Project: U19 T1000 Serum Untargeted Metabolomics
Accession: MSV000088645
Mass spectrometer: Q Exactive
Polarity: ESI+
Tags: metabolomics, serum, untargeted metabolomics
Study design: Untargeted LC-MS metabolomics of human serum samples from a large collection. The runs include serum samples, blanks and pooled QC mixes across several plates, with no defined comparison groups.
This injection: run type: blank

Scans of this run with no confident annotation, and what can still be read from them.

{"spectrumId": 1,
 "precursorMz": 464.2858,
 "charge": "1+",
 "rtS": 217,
 "peaks": [[74.0967, 228], [89.0598, 416, "C4H9O2+"], [93.0700, 211, "C7H9+"], [95.0857, 275, "C7H11+"], [97.0649, 845, "C6H9O+"], [99.0441, 499, "C5H7O2+"], [101.0600, 246, "C5H9O2+"], [111.0806, 340, "C7H11O+"], [113.0598, 408, "C6H9O2+"], [115.0757, 241, "C6H11O2+"], [121.0650, 394, "C8H9O+"], [123.0807, 502, "C8H11O+"], [125.0965, 204, "C8H13O+"], [137.0966, 185, "C9H13O+"], [139.0757, 423, "C8H11O2+"], [149.0235, 574, "C8H5O3+"], [165.0913, 239, "C10H13O2+"], [167.0705, 179, "C9H11O3+"], [193.0500, 792, "C10H9O4+"], [227.1280, 198, "C12H19O4+"], [237.0759, 1000, "C12H13O5+"], [245.1388, 238, "C12H21O5+"]]}
Interpretation: Ion formula probably C22H42NO9+. This scan alone may not settle the call. Estimated probability 0.63.

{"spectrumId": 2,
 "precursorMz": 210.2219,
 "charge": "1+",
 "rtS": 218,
 "peaks": [[57.0704, 125, "C4H9+"], [67.0546, 100, "C5H7+"], [69.0702, 216, "C5H9+"], [81.0700, 181, "C6H9+"], [83.0857, 247, "C6H11+"], [93.0699, 91, "C7H9+"], [95.0856, 225, "C7H11+"], [97.1013, 131, "C7H13+"], [107.0857, 97, "C8H11+"], [109.1014, 152, "C8H13+"], [119.0858, 76], [121.1015, 96], [123.1172, 85], [135.1171, 100], [147.1172, 114], [151.1119, 179], [170.1540, 103], [175.1484, 82], [181.1950, 116, "C13H25+ (CH3N lost)"], [193.1230, 83], [193.1592, 214], [210.2219, 1000, "C14H28N+ (precursor)"]]}
Interpretation: Ion formula probably C14H28N+. Another ion of the same compound would help confirm this. Estimated probability 0.78.

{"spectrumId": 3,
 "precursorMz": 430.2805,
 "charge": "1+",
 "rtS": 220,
 "peaks": [[67.0546, 189, "C5H7+"], [74.0967, 749], [81.0700, 195, "C6H9+"], [90.9768, 392], [95.0856, 210, "C7H11+"], [97.0649, 550, "C6H9O+"], [99.0442, 263, "C5H7O2+"], [101.0598, 250, "C5H9O2+"], [107.0855, 301, "C8H11+"], [109.0650, 252, "C7H9O+"], [111.0806, 403, "C7H11O+"], [113.0599, 362, "C6H9O2+"], [115.0755, 292, "C6H11O2+"], [121.1015, 233], [123.0806, 1000, "C8H11O+"], [125.0964, 206, "C8H13O+"], [137.0964, 260, "C9H13O+"], [139.0757, 326, "C8H11O2+"], [153.0913, 194, "C9H13O2+"], [169.0864, 320, "C9H13O3+"], [179.1069, 200, "C11H15O2+"], [227.1278, 184, "C12H19O4+"]]}
Interpretation: Ion formula probably C22H40NO7+. Estimated probability 0.80.

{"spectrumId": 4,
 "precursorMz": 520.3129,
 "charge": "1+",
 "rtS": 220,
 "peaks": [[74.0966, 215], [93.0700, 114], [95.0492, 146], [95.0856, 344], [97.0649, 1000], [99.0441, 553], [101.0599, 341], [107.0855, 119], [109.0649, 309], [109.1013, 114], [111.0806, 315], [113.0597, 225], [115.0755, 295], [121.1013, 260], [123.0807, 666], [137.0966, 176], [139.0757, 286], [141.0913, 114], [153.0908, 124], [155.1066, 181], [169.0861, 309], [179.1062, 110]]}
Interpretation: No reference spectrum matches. Ranked ion formulas (unconfirmed): C25H46NO10+ (100% of fragment height). Low-mass fragments fit 137.0966 C9H13O+, 109.1013 C8H13+, 107.0855 C8H11+, 95.0856 C7H11+, 93.0700 C7H9+, 74.0966 C4H12N+.

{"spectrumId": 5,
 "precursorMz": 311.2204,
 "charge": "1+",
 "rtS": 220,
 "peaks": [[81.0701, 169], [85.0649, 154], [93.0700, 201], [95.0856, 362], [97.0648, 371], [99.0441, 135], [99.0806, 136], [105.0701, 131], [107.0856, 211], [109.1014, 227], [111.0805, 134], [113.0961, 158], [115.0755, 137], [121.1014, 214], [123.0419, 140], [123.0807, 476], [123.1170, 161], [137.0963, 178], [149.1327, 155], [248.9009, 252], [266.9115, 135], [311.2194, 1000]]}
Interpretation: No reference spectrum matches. No formula scored well. Low-mass fragments fit 149.1327 C11H17+, 109.1014 C8H13+, 107.0856 C8H11+, 105.0701 C8H9+, 95.0856 C7H11+, 93.0700 C7H9+, 81.0701 C6H9+.

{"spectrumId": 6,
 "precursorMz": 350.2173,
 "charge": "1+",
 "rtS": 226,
 "peaks": [[57.0340, 226, "C3H5O+"], [58.0656, 207], [67.0546, 213, "C5H7+"], [74.0967, 1000], [81.0701, 373, "C6H9+"], [83.0857, 211, "C6H11+"], [85.1014, 209, "C6H13+"], [89.0598, 228, "C4H9O2+"], [90.9767, 412], [95.0856, 415, "C7H11+"], [97.0649, 213, "C6H9O+"], [99.0441, 370, "C5H7O2+"], [101.0599, 300, "C5H9O2+"], [107.0856, 255, "C8H11+"], [109.1013, 292, "C8H13+"], [111.0807, 300, "C7H11O+"], [121.1014, 338], [123.0807, 594, "C8H11O+"], [123.1171, 250], [137.0963, 243, "C9H13O+"], [141.1276, 305, "C9H17O+"], [295.2274, 213]]}
Interpretation: Ion formula probably C16H32NO7+. Estimated probability 0.59.

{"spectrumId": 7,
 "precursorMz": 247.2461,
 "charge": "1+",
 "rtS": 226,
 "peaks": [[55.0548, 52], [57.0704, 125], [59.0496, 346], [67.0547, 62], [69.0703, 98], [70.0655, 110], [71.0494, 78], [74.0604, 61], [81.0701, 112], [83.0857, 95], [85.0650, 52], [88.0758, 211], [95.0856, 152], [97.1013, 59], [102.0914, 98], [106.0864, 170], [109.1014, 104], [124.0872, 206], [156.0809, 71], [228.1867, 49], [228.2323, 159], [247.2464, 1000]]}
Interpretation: Ion formula probably C14H32NO2+. What was isolated is the M+1 isotope of that ion. Estimated probability 0.85.

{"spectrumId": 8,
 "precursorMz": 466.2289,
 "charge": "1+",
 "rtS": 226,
 "peaks": [[69.0338, 1000, "C4H5O+"], [87.0442, 222, "C4H7O2+"], [155.0704, 274, "C8H11O3+"], [173.0811, 102, "C8H13O4+"], [191.0918, 44, "C8H15O5+"], [259.1178, 76, "C12H19O6+"]]}
Interpretation: Tentatively CC(O)CC(=O)OC(C)CC(=O)OC(C)CC(=O)OC(C)CC(=O)OC(C)CC(=O)O (C20H32O11, [M+NH4]+). Likely class: Carboxylic acids and derivatives. Estimated probability 0.67.
Possible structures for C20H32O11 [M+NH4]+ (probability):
  0.67 CC(O)CC(=O)OC(C)CC(=O)OC(C)CC(=O)OC(C)CC(=O)OC(C)CC(=O)O
  0.33 none of these

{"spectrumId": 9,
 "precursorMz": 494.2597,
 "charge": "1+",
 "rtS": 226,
 "peaks": [[55.0548, 61, "C4H7+"], [69.0338, 1000, "C4H5O+"], [74.0966, 86, "C4H12N+"], [87.0442, 243, "C4H7O2+"], [89.0599, 75, "C4H9O2+"], [91.8911, 74], [95.0856, 83, "C7H11+"], [97.0649, 85, "C6H9O+"], [99.0442, 105, "C5H7O2+"], [101.0598, 75, "C5H9O2+"], [105.0548, 54, "C4H9O3+"], [109.0650, 57, "C7H9O+"], [111.0806, 100, "C7H11O+"], [113.0599, 121, "C6H9O2+"], [123.0806, 119, "C8H11O+"], [137.0965, 58, "C9H13O+"], [155.0704, 452, "C8H11O3+"], [173.0812, 136, "C8H13O4+"], [259.1176, 205, "C12H19O6+"], [277.1285, 71, "C12H21O7+"], [345.1557, 62, "C16H25O8+"], [363.1659, 60, "C16H27O9+"]]}
Interpretation: Ion formula probably C22H40NO11+. Estimated probability 0.84.

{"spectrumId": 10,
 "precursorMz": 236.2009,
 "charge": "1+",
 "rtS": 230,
 "peaks": [[57.0704, 85, "C4H9+"], [86.0965, 326], [90.9767, 68], [95.0856, 105, "C7H11+"], [107.0855, 74, "C8H11+"], [109.1014, 77, "C8H13+"], [119.0858, 72, "C9H11+"], [121.1016, 113], [123.0806, 72, "C8H11O+"], [126.1280, 300], [137.0966, 67, "C9H13O+ (C6H13N lost)"], [161.1327, 81, "C12H17+ (C3H9NO lost)"], [172.9777, 96], [177.0911, 95], [177.1279, 73, "C12H17O+ (C3H9N lost)"], [178.0992, 183], [179.1070, 94], [194.1180, 1000], [219.1745, 976, "C15H23O+ (NH3 lost)"], [220.0968, 84], [220.1777, 186], [221.1052, 75]]}
Interpretation: Composition C15H26NO+; not identified further. Estimated probability 1.00.

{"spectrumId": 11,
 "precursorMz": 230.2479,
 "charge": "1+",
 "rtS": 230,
 "peaks": [[55.0547, 44, "C4H7+"], [57.0704, 63, "C4H9+"], [67.0546, 49, "C5H7+"], [69.0703, 81, "C5H9+"], [72.0811, 66, "C4H10N+"], [73.0400, 200], [81.0701, 70, "C6H9+"], [83.0857, 102, "C6H11+"], [85.0650, 40, "C5H9O+"], [90.0914, 50, "C4H12NO+"], [95.0856, 125, "C7H11+"], [96.0890, 40], [97.1014, 73, "C7H13+"], [109.1014, 58, "C8H13+"], [121.1014, 28], [151.1485, 52], [170.1906, 72, "C11H24N+ (C3H8O lost)"], [171.1170, 39], [176.1521, 31], [213.0692, 74], [213.1965, 236], [230.2481, 1000, "C14H32NO+ (precursor)"]]}
Interpretation: Ion formula probably C14H32NO+. Estimated probability 0.86.

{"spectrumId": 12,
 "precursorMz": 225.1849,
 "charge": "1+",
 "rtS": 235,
 "peaks": [[67.0546, 340, "C5H7+"], [69.0702, 365, "C5H9+"], [71.0495, 322, "C4H7O+"], [73.0400, 355], [81.0701, 663, "C6H9+"], [83.0857, 365, "C6H11+"], [85.0650, 294, "C5H9O+"], [90.9767, 1000], [91.0543, 395, "C7H7+"], [93.0700, 310, "C7H9+"], [95.0856, 630, "C7H11+"], [97.0649, 249, "C6H9O+"], [97.1013, 231, "C7H13+"], [100.1122, 350], [107.0857, 299, "C8H11+"], [109.1014, 433, "C8H13+"], [121.1014, 324], [149.1327, 273, "C11H17+ (C3H8O2 lost)"], [161.9696, 366], [207.1746, 230, "C14H23O+ (H2O lost)"], [209.1539, 231, "C13H21O2+ (CH4 lost)"], [225.1851, 349, "C14H25O2+ (precursor)"]]}
Interpretation: Composition C14H25O2+; not identified further. Estimated probability 1.00.

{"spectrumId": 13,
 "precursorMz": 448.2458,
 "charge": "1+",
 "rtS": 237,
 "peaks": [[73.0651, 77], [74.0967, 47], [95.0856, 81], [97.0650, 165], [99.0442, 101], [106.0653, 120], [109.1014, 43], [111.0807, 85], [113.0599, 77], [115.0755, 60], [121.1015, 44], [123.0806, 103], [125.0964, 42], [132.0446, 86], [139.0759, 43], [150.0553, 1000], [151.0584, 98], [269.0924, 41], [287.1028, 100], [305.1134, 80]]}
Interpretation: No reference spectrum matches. No formula scored well. Low-mass fragments fit 106.0653 C7H8N+, 95.0856 C7H11+.

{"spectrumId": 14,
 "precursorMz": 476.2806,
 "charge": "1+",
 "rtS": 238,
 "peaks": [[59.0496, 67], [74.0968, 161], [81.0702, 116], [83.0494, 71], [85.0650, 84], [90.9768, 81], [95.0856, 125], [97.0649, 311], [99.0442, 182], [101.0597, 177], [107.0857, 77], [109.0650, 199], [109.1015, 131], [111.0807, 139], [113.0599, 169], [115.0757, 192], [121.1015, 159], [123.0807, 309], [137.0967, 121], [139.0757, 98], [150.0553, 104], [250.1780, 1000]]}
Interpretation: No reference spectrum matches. No formula scored well. Low-mass fragments fit 137.0967 C9H13O+, 109.1015 C8H13+, 107.0857 C8H11+, 95.0856 C7H11+, 81.0702 C6H9+, 74.0968 C4H12N+, 59.0496 C3H7O+.

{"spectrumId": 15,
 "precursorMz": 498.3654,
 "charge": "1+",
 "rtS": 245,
 "peaks": [[57.0340, 153, "C3H5O+"], [59.0496, 1000, "C3H7O+"], [69.0701, 112, "C5H9+"], [81.0701, 57, "C6H9+"], [87.0443, 53, "C4H7O2+"], [89.0598, 268, "C4H9O2+"], [95.0856, 48, "C7H11+"], [97.0649, 218, "C6H9O+"], [99.0806, 92, "C6H11O+"], [115.0756, 916, "C6H11O2+"], [116.0789, 77], [117.0912, 368, "C6H13O2+"], [121.1015, 49], [123.0420, 72], [123.0807, 108, "C8H11O+"], [133.0863, 217, "C6H13O3+"], [139.0762, 47, "C8H11O2+"], [155.1435, 53, "C10H19O+"], [175.1333, 120, "C9H19O3+"], [181.0840, 43], [239.1491, 63, "C10H23O6+"], [327.2017, 67, "C14H31O8+"]]}
Interpretation: Ion C24H52NO9+, likely [M+NH4]+ of C24H48O9; structure open. Estimated probability 0.78.

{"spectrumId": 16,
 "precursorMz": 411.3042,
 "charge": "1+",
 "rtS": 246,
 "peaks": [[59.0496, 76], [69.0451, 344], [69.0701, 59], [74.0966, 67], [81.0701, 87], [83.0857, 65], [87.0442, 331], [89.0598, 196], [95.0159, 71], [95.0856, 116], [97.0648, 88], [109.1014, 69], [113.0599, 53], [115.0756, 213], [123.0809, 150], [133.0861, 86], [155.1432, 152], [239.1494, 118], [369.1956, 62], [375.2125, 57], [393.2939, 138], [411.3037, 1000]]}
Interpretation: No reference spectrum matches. No formula scored well. Mass differences fit H2O to 393.2939. Low-mass fragments fit 109.1014 C8H13+, 95.0856 C7H11+, 89.0598 C4H9O2+, 87.0442 C4H7O2+, 83.0857 C6H11+, 81.0701 C6H9+, 74.0966 C4H12N+, 69.0701 C5H9+, 69.0451 C3H5N2+, 59.0496 C3H7O+.

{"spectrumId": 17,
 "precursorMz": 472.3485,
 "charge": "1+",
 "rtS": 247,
 "peaks": [[69.0702, 67, "C5H9+"], [73.0650, 73, "C4H9O+"], [74.0967, 137], [81.0701, 63, "C6H9+"], [85.1013, 359, "C6H13+"], [89.0598, 1000, "C4H9O2+"], [91.8915, 65], [95.0855, 92, "C7H11+"], [97.0649, 190, "C6H9O+"], [99.0442, 85, "C5H7O2+"], [107.0856, 69, "C8H11+"], [109.0650, 89, "C7H9O+"], [113.0599, 85, "C6H9O2+"], [117.0911, 74, "C6H13O2+"], [123.0807, 207, "C8H11O+"], [126.1280, 104], [133.0862, 415, "C6H13O3+"], [137.0965, 89, "C9H13O+"], [139.0757, 81, "C8H11O2+"], [173.1539, 75, "C10H21O2+"], [177.1124, 125, "C8H17O4+"], [250.1779, 157]]}
Interpretation: Ion C22H50NO9+, likely [M+NH4]+ of C22H46O9; structure open. Estimated probability 0.78.
Possible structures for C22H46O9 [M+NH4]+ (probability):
  0.17 CCCCCCOCCOCCOCCOCCOCCOCCOCCOCCO
  0.08 CCC(C)CCOCCOCCOCCOCCOCCOCCOCCOCCO
  0.75 none of these

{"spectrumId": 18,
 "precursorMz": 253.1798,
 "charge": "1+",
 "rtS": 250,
 "peaks": [[57.0704, 411, "C4H9+"], [69.0702, 1000, "C5H9+"], [73.0399, 400], [81.0700, 447, "C6H9+"], [83.0857, 735, "C6H11+"], [95.0856, 616, "C7H11+"], [97.1012, 484, "C7H13+"], [107.0856, 324, "C8H11+"], [109.1014, 906, "C8H13+"], [111.1170, 342, "C8H15+"], [121.1014, 498], [123.0806, 330, "C8H11O+"], [123.1170, 443], [137.0964, 333, "C9H13O+"], [149.1328, 542, "C11H17+"], [159.1170, 329, "C12H15+ (C3H10O3 lost)"], [177.1276, 296, "C12H17O+ (C3H8O2 lost)"], [193.1957, 353], [195.1384, 426, "C12H19O2+ (C3H6O lost)"], [212.2013, 345], [212.2375, 299], [253.1796, 466, "C15H25O3+ (precursor)"]]}
Interpretation: Ion C15H25O3+, likely [M+H]+ of C15H24O3; structure open. Estimated probability 0.83.

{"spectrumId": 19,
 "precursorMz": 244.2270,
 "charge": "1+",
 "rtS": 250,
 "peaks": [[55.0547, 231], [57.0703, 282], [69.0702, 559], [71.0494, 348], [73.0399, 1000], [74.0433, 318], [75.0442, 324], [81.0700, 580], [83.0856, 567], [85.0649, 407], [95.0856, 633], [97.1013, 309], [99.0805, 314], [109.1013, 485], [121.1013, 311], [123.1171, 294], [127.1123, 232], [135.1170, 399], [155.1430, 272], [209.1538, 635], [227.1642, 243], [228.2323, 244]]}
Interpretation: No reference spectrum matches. No formula scored well. Low-mass fragments fit 127.1123 C8H15O+, 97.1013 C7H13+, 83.0856 C6H11+, 75.0442 C3H7O2+, 69.0702 C5H9+, 57.0703 C4H9+, 55.0547 C4H7+.

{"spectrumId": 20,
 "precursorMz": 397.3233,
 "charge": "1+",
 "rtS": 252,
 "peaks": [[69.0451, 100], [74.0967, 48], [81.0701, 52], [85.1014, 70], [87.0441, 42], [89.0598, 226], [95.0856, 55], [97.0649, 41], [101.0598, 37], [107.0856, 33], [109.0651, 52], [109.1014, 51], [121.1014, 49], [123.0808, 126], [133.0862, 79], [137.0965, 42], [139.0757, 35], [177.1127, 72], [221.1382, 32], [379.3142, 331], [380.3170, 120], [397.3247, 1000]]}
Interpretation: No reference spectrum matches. No formula scored well. Mass differences fit H2O to 379.3142. Low-mass fragments fit 109.1014 C8H13+, 107.0856 C8H11+, 95.0856 C7H11+, 89.0598 C4H9O2+, 87.0441 C4H7O2+, 85.1014 C6H13+, 81.0701 C6H9+, 74.0967 C4H12N+, 69.0451 C3H5N2+.

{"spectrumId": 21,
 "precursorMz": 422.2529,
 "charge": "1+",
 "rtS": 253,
 "peaks": [[89.0598, 139], [95.0856, 46, "C7H11+"], [101.0599, 83, "C5H9O2+"], [133.0863, 84], [135.0807, 1000, "C9H11O+"], [136.0841, 90], [179.1070, 119, "C11H15O2+"], [195.1231, 52, "C8H19O5+"], [240.2323, 213, "C15H30NO+"]]}
Interpretation: Ion formula probably C23H36NO6+. Estimated probability 0.63.

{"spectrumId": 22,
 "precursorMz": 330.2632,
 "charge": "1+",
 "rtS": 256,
 "peaks": [[69.0703, 484, "C5H9+"], [74.0968, 716], [81.0701, 756, "C6H9+"], [83.0857, 425, "C6H11+"], [85.1014, 351, "C6H13+"], [93.0699, 335, "C7H9+"], [95.0856, 1000, "C7H11+"], [97.0650, 524, "C6H9O+"], [99.0805, 565, "C6H11O+"], [107.0857, 591, "C8H11+"], [109.1014, 763, "C8H13+"], [113.0963, 481, "C7H13O+"], [121.1015, 771], [123.0807, 566, "C8H11O+"], [123.1171, 349], [125.0964, 562, "C8H13O+"], [135.1172, 469, "C10H15+"], [137.0966, 529, "C9H13O+"], [149.1326, 379, "C11H17+"], [251.2007, 375, "C16H27O2+ (C2H9NO2 lost)"], [277.2165, 702, "C18H29O2+ (2 H2O + NH3 lost)"], [295.2271, 750, "C18H31O3+ (H2O + NH3 lost)"]]}
Interpretation: Ion formula probably C18H36NO4+. This scan alone may not settle the call. Estimated probability 0.89.
